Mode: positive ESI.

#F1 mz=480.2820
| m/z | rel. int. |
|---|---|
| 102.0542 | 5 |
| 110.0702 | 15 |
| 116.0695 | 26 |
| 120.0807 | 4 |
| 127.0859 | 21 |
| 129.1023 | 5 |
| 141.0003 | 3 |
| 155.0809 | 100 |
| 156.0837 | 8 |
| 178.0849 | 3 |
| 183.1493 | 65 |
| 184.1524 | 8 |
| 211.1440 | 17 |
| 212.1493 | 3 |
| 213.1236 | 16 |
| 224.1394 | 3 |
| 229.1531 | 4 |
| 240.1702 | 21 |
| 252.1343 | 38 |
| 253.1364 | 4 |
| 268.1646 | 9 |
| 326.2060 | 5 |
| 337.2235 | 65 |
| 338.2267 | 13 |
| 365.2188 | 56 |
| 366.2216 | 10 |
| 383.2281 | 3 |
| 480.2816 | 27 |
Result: Tentatively CCC(C)C(NC(=O)C1CCCN1C(=O)CNC(=O)C1CCCN1)C(=O)N1CCCC1C(=O)O or a related isomer (C23H37N5O6, [M+H]+). Class: Polypeptides. tR 4.5 min.
Possible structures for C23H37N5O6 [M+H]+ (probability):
  CCC(C)C(NC(=O)C1CCCN1C(=O)CNC(=O)C1CCCN1)C(=O)N1CCCC1C(=O)O, p=55%
  CC(C)CC(NC(=O)C1CCCN1C(=O)CNC(=O)C1CCCN1)C(=O)N1CCCC1C(=O)O (in silico), p=3%
  other, p=42%
Fragment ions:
  102.0542 = C4H8NO2+
  110.0702 = C5H8N3+
  116.0695 = C5H10NO2+
  120.0807 = C8H10N+
  127.0859 = C6H11N2O+
  155.0809 = C7H11N2O2+
  183.1493 = C10H19N2O+
  211.1440 = C11H19N2O2+
  213.1236 = C10H17N2O3+
  240.1702 = C12H22N3O2+
  268.1646 = C13H22N3O3+
  480.2816 = precursor

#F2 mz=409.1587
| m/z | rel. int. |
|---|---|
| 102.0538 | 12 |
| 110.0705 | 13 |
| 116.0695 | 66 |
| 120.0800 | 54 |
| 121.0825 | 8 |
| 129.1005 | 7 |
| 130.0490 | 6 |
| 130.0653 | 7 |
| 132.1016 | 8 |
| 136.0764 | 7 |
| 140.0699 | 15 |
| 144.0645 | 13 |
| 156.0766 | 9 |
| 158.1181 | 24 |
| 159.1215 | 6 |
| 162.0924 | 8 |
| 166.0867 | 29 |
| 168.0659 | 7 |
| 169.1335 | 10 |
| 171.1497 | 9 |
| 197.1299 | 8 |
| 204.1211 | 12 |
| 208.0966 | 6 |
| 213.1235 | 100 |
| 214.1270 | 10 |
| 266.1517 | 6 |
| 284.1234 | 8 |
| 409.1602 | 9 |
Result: Small ions: 116.0695 C5H10NO2+, 102.0538 C4H8NO2+. tR 4.6 min.

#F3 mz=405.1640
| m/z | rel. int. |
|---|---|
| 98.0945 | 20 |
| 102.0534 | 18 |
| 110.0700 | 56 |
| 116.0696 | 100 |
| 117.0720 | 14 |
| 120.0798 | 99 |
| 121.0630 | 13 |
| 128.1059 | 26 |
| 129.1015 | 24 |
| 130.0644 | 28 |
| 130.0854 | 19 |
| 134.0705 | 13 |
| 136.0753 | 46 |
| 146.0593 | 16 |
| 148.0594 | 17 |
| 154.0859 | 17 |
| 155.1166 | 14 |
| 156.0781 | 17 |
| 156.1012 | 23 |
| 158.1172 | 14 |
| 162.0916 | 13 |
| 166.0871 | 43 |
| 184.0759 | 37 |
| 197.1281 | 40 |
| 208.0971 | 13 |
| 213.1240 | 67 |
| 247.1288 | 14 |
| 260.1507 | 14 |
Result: Small ions: 116.0696 C5H10NO2+, 102.0534 C4H8NO2+, 98.0945 C6H12N+. Formula candidates: C20H25N2O7+ 0.25. tR 4.6 min.

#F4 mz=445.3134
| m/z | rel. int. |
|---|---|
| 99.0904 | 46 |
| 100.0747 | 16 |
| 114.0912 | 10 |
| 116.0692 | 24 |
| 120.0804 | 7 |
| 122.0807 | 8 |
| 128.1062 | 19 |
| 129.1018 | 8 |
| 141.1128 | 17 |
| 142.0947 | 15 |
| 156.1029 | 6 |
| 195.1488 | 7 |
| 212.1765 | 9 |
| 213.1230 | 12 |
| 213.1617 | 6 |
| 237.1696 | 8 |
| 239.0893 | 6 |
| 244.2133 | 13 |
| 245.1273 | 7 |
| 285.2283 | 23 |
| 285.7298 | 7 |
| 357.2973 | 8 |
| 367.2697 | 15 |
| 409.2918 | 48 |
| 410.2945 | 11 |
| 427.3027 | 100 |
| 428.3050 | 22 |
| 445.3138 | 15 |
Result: Tentative composition C20H41N6O5+. Another ion of the same compound would help confirm this. tR 4.6 min.
Fragment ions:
  99.0904 = C5H11N2+
  100.0747 = C5H10NO+
  114.0912 = C6H12NO+
  116.0692 = C5H10NO2+
  120.0804 = C8H10N+
  122.0807 = C4H12NO3+
  128.1062 = C7H14NO+
  141.1128 = C6H13N4+
  156.1029 = C8H14NO2+
  195.1488 = C11H19N2O+
  213.1230 = C10H17N2O3+
  213.1617 = C16H21+
  244.2133 = C11H26N5O+
  357.2973 = C17H37N6O2+ (loss of C3H4O3)
  367.2697 = C19H35N4O3+ (loss of CH6N2O2)
  409.2918 = C20H37N6O3+ (loss of 2 H2O)
  427.3027 = C20H39N6O4+ (loss of H2O)
  445.3138 = precursor

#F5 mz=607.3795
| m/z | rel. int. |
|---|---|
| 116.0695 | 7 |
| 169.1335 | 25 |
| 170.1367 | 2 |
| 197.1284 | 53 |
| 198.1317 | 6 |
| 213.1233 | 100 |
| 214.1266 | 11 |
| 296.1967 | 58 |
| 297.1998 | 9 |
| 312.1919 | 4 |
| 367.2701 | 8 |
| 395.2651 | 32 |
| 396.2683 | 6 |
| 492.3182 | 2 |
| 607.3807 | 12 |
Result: Tentatively CC(C)C(NC(=O)C1CCCN1)C(=O)NC(C(=O)NC(C(=O)N1CCCC1C(=O)N1CCCC1C(=O)O)C(C)C)C(C)C or a related isomer (C30H50N6O7, [M+H]+). Class: Polypeptides. tR 4.6 min.
Possible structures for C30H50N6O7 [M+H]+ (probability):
  CC(C)C(NC(=O)C1CCCN1)C(=O)NC(C(=O)NC(C(=O)N1CCCC1C(=O)N1CCCC1C(=O)O)C(C)C)C(C)C, p=65%
  CC(C)C(N)C(=O)N1CCCC1C(=O)NC(C(=O)NC(C(=O)N1CCCC1C(=O)N1CCCC1C(=O)O)C(C)C)C(C)C (in silico), p=4%
  other, p=31%
Fragment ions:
  116.0695 = C5H10NO2+
  169.1335 = C9H17N2O+
  197.1284 = C10H17N2O2+
  213.1233 = C10H17N2O3+
  607.3807 = precursor

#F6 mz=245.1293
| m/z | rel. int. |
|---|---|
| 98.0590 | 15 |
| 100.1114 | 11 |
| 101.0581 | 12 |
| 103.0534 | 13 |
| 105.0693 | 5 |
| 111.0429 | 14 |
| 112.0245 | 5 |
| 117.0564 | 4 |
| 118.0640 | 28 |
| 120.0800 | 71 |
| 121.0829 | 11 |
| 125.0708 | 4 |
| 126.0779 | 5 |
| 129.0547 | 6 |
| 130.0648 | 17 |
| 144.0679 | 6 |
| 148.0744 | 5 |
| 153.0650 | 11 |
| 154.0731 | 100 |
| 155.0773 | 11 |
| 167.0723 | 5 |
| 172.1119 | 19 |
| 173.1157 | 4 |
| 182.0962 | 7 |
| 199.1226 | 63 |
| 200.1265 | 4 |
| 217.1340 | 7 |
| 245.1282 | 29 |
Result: Likely formula C14H16N2O2 ([M+H]+, ion C14H17N2O2+). tR 4.7 min.
Possible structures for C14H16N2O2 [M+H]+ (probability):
  cyclo(L-Phe-D-Pro), O=C1NC(Cc2ccccc2)C(=O)N2CCCC12, p=25%
  other, p=75%
Fragment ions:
  98.0590 = C5H8NO+
  101.0581 = C5H9O2+
  103.0534 = C8H7+
  105.0693 = C8H9+
  111.0429 = C6H7O2+
  118.0640 = C8H8N+
  120.0800 = C8H10N+
  125.0708 = C6H9N2O+
  130.0648 = C9H8N+
  148.0744 = C9H10NO+ (loss of C5H7NO)
  153.0650 = C7H9N2O2+ (loss of C7H8)
  172.1119 = C12H14N+ (loss of C2H3NO2)
  182.0962 = C13H12N+ (loss of CH5NO2)
  199.1226 = C13H15N2+ (loss of CH2O2)
  217.1340 = C13H17N2O+ (loss of CO)
  245.1282 = precursor

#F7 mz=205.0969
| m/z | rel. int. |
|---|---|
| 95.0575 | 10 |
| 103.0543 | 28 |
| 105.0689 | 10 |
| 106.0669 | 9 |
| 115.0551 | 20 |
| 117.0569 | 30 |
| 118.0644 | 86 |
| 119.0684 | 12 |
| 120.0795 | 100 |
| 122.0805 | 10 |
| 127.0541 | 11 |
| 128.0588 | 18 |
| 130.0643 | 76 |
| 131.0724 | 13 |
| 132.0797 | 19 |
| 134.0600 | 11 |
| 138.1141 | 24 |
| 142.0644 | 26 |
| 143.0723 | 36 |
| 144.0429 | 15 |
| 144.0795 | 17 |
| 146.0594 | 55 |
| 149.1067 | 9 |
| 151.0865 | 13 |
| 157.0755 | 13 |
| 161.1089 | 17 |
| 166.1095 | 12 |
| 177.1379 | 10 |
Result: Likely formula C11H12N2O2 ([M+H]+, ion C11H13N2O2+). tR 4.7 min.
Possible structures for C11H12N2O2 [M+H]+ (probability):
  Tryptophan, NC(Cc1c[nH]c2ccccc12)C(=O)O, p=44%
  other, p=56%
Fragment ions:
  103.0543 = C8H7+
  105.0689 = C8H9+
  115.0551 = C9H7+ (loss of C2H6N2O2)
  118.0644 = C8H8N+ (loss of C3H5NO2)
  120.0795 = C8H10N+ (loss of C3H3NO2)
  127.0541 = C10H7+ (loss of CH6N2O2)
  130.0643 = C9H8N+ (loss of C2H5NO2)
  132.0797 = C9H10N+ (loss of C2H3NO2)
  134.0600 = C8H8NO+ (loss of C3H5NO)
  142.0644 = C10H8N+ (loss of CH5NO2)
  144.0429 = C9H6NO+ (loss of C2H7NO)
  144.0795 = C10H10N+ (loss of CH3NO2)
  146.0594 = C9H8NO+ (loss of C2H5NO)
  149.1067 = C9H13N2+ (loss of C2O2)
  151.0865 = C8H11N2O+ (loss of C3H2O)
  157.0755 = C10H9N2+ (loss of CH4O2)

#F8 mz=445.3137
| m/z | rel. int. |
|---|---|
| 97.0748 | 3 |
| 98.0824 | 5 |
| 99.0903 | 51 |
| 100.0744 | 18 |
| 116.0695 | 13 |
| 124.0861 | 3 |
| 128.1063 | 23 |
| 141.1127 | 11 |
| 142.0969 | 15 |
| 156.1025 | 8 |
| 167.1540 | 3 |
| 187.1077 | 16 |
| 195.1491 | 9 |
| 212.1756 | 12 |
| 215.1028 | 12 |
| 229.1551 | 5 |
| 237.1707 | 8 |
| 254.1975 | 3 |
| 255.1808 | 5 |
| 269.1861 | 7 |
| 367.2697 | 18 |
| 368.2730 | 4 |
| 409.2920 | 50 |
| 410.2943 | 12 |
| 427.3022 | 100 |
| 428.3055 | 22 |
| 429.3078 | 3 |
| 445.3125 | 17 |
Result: Tentative composition C20H41N6O5+. Another ion of the same compound would help confirm this. tR 4.8 min.
Fragment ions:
  99.0903 = C5H11N2+
  100.0744 = C5H10NO+
  116.0695 = C5H10NO2+
  128.1063 = C7H14NO+
  141.1127 = C6H13N4+
  142.0969 = C6H12N3O+
  156.1025 = C8H14NO2+
  187.1077 = C8H15N2O3+
  195.1491 = C11H19N2O+
  212.1756 = C11H22N3O+
  255.1808 = C12H23N4O2+
  367.2697 = C19H35N4O3+ (loss of CH6N2O2)
  409.2920 = C20H37N6O3+ (loss of 2 H2O)
  427.3022 = C20H39N6O4+ (loss of H2O)
  445.3125 = precursor

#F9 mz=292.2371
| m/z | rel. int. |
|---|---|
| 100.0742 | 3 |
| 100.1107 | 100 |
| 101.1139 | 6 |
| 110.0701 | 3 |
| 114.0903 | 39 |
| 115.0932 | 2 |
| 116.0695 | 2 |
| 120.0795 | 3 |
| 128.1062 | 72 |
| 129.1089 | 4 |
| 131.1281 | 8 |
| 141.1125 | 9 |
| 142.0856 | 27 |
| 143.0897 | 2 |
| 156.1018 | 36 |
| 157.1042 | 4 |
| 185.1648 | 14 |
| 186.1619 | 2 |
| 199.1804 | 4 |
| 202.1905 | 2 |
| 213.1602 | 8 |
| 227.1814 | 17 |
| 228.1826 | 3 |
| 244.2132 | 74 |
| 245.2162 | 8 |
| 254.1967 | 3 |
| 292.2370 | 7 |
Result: Small ions: 100.1107 C6H14N+. tR 4.8 min.

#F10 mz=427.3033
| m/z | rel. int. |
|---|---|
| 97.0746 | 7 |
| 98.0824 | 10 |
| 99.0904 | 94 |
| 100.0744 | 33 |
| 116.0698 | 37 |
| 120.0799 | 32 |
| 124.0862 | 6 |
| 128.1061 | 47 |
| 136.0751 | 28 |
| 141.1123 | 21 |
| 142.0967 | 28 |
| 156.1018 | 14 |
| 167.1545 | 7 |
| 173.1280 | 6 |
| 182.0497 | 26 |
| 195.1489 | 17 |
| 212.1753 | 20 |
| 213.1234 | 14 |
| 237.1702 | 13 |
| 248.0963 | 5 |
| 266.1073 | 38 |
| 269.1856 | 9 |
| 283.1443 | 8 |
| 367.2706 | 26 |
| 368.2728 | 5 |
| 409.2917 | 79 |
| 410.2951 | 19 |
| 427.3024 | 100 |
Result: Tentatively leupeptin, CC(=O)NC(CC(C)C)C(=O)NC(CC(C)C)C(=O)NC(C=O)CCCNC(=N)N or a related isomer (C20H38N6O4, [M+H]+). Class: Carboxylic acids and derivatives. tR 4.8 min.
Possible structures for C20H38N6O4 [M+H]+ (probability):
  leupeptin, CC(=O)NC(CC(C)C)C(=O)NC(CC(C)C)C(=O)NC(C=O)CCCNC(=N)N, p=15%
  CCC(C)C(NC(=O)C(CC(C)C)NC(C)=O)C(=O)NC1CCCN(C(=N)N)C1O, p=4%
  other, p=81%
Fragment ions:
  97.0746 = C5H9N2+
  99.0904 = C5H11N2+
  100.0744 = C5H10NO+
  116.0698 = C5H10NO2+
  120.0799 = C8H10N+
  124.0862 = C6H10N3+
  128.1061 = C7H14NO+
  136.0751 = C8H10NO+
  141.1123 = C6H13N4+
  142.0967 = C6H12N3O+
  156.1018 = C8H14NO2+
  167.1545 = C10H19N2+
  173.1280 = C8H17N2O2+
  195.1489 = C11H19N2O+
  212.1753 = C11H22N3O+
  213.1234 = C10H17N2O3+
  237.1702 = C12H21N4O+
  367.2706 = C19H35N4O3+ (loss of CH4N2O)
  409.2917 = C20H37N6O3+ (loss of H2O)
  427.3024 = precursor

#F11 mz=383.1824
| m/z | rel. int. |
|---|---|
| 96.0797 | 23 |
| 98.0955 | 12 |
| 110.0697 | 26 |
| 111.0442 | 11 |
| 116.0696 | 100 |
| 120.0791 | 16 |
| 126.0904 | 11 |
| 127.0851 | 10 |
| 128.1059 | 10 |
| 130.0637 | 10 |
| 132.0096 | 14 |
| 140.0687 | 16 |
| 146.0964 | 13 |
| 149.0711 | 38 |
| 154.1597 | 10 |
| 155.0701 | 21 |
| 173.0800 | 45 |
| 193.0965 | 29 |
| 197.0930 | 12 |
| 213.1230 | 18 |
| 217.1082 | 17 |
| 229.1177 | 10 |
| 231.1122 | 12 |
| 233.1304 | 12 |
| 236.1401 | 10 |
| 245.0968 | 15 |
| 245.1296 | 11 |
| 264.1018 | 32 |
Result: Small ions: 154.1597 C10H20N+, 116.0696 C5H10NO2+, 98.0955 C6H12N+. tR 4.9 min.

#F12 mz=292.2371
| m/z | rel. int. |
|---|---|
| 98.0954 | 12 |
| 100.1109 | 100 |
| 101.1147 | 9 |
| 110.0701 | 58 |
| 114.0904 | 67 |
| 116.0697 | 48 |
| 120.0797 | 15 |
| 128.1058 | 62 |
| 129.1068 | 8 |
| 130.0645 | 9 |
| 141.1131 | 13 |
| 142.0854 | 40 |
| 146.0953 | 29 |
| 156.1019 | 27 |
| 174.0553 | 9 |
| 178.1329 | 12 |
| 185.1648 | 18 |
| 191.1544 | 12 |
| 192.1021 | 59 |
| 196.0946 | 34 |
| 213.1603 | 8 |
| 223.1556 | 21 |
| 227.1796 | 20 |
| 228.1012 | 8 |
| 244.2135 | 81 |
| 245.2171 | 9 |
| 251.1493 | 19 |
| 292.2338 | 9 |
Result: Small ions: 100.1109 C6H14N+, 98.0954 C6H12N+. tR 4.9 min.

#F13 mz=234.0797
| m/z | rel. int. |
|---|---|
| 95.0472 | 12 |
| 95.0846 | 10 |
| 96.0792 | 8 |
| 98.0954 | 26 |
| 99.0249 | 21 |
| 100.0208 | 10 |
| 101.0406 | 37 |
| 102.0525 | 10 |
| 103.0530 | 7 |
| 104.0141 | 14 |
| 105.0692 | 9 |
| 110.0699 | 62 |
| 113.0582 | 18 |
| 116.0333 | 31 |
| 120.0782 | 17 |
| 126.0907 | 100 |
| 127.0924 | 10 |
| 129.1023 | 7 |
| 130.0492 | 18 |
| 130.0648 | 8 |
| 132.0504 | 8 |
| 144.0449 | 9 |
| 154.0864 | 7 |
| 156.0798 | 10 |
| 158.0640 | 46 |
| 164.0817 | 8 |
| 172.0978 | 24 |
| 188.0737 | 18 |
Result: Precursor loses CH2O2 to 188.0737. Small ions: 116.0333 C4H6NO3+, 102.0525 C4H8NO2+, 98.0954 C6H12N+. tR 5.0 min.

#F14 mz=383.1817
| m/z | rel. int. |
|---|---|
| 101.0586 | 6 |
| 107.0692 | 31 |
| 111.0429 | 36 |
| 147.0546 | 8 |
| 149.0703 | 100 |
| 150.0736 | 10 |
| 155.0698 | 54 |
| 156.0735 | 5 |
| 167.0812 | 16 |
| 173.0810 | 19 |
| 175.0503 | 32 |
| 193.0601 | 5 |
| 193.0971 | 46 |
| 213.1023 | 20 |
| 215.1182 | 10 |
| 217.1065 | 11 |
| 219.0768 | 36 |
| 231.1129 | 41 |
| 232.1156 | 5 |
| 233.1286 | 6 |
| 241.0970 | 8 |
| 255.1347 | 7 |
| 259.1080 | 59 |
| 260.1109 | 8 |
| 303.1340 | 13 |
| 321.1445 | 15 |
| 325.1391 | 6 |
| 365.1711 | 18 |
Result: Likely formula C18H26N2O7 ([M+H]+, ion C18H27N2O7+). This scan alone may not settle the call. tR 5.1 min.
Fragment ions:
  101.0586 = C5H9O2+
  107.0692 = C4H11O3+
  111.0429 = C6H7O2+
  147.0546 = C8H7N2O+
  149.0703 = C8H9N2O+
  155.0698 = C8H11O3+
  167.0812 = C8H11N2O2+
  173.0810 = C8H13O4+
  175.0503 = C9H7N2O2+
  193.0601 = C9H9N2O3+
  193.0971 = C10H13N2O2+
  215.1182 = C13H15N2O+
  217.1065 = C10H17O5+
  231.1129 = C13H15N2O2+
  233.1286 = C13H17N2O2+
  303.1340 = C16H19N2O4+ (loss of C2H8O3)
  321.1445 = C16H21N2O5+ (loss of C2H6O2)
  325.1391 = C15H21N2O6+ (loss of C3H6O)
  365.1711 = C18H25N2O6+ (loss of H2O)

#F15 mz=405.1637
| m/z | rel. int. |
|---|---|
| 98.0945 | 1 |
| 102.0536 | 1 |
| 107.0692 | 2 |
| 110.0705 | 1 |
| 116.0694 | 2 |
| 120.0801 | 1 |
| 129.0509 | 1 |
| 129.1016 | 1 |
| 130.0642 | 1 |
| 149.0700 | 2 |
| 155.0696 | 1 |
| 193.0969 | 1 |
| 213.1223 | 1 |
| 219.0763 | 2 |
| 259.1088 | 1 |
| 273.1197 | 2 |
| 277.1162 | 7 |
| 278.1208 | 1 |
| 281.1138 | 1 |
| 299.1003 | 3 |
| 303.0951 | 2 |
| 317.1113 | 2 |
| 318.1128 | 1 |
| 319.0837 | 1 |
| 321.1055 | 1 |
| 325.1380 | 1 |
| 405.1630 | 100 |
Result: Likely formula C18H26N2O7 ([M+Na]+, ion C18H26N2NaO7+). Another ion of the same compound would help confirm this. tR 5.1 min.
Fragment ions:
  98.0945 = C6H12N+
  102.0536 = C4H8NO2+
  107.0692 = C4H11O3+
  116.0694 = C5H10NO2+
  120.0801 = C8H10N+
  129.0509 = C4H10NaO3+
  130.0642 = C9H8N+
  149.0700 = C8H9N2O+
  155.0696 = C8H11O3+
  273.1197 = C13H18N2NaO3+
  405.1630 = precursor

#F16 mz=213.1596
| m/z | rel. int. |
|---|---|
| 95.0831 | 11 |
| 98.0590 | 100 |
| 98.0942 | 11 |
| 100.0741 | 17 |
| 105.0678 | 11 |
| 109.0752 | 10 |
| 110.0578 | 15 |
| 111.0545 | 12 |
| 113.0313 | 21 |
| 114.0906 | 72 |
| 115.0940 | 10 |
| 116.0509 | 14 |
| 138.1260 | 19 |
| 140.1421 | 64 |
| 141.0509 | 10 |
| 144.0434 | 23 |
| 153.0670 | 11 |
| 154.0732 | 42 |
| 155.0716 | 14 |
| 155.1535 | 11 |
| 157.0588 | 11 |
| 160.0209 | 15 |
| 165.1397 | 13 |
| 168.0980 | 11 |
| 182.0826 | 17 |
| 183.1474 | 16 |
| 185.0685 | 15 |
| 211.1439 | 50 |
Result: Tentative composition C11H21N2O2+. This scan alone may not settle the call. tR 5.2 min.
Fragment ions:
  95.0831 = C7H11+
  98.0590 = C5H8NO+
  98.0942 = C6H12N+
  100.0741 = C5H10NO+
  105.0678 = C8H9+
  109.0752 = C6H9N2+
  110.0578 = C6H8NO+
  111.0545 = C5H7N2O+
  114.0906 = C6H12NO+ (loss of C5H9NO)
  138.1260 = C9H16N+ (loss of C2H5NO2)
  140.1421 = C9H18N+ (loss of C2H3NO2)
  155.1535 = C9H19N2+ (loss of C2H2O2)
  183.1474 = C10H19N2O+ (loss of CH2O)

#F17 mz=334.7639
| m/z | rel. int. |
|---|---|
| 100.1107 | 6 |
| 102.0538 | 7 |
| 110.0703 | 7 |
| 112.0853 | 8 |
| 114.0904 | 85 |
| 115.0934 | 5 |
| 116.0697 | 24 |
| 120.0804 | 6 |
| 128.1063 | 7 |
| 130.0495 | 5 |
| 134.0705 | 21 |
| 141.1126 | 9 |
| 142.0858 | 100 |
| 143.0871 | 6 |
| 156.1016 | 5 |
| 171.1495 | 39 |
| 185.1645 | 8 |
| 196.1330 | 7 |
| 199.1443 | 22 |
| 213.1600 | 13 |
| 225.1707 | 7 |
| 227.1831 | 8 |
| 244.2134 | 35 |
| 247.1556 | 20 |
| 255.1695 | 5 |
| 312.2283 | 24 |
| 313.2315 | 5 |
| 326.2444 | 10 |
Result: Small ions: 116.0697 C5H10NO2+, 102.0538 C4H8NO2+, 100.1107 C6H14N+. tR 5.2 min.

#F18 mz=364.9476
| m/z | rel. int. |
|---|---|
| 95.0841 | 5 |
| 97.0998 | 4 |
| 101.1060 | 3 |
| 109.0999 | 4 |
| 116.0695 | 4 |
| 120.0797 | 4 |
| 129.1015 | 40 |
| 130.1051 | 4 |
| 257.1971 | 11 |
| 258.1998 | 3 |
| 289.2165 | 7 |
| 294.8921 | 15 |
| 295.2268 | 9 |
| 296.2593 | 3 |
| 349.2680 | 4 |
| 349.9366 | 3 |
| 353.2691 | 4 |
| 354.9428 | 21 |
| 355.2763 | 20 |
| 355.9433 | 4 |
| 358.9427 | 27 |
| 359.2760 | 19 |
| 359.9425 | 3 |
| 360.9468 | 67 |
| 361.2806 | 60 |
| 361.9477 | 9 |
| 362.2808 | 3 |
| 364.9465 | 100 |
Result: Small ions: 116.0695 C5H10NO2+, 101.1060 C5H13N2+, 97.0998 C7H13+. tR 5.3 min.

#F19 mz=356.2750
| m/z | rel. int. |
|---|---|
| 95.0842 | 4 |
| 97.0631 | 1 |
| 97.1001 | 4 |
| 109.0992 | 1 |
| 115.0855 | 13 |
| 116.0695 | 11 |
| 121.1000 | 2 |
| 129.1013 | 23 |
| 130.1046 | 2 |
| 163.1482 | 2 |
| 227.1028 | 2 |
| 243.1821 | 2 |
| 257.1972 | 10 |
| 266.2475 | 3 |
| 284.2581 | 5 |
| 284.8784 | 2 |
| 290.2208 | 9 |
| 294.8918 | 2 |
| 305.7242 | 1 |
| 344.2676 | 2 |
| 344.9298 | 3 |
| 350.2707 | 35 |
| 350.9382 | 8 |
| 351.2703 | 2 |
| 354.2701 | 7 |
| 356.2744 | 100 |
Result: Small ions: 163.1482 C12H19+, 116.0695 C5H10NO2+, 115.0855 C5H11N2O+, 97.1001 C7H13+. tR 5.3 min.

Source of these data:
Source: Photorhabdus or Xenorhabdus
Instrument: impact
Study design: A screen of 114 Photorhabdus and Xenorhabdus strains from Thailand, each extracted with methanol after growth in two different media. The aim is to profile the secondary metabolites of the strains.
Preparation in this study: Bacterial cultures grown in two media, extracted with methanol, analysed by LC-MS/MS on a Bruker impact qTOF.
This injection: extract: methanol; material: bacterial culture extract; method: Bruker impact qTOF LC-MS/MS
Dataset: PhotoXeno Thai screen
MassIVE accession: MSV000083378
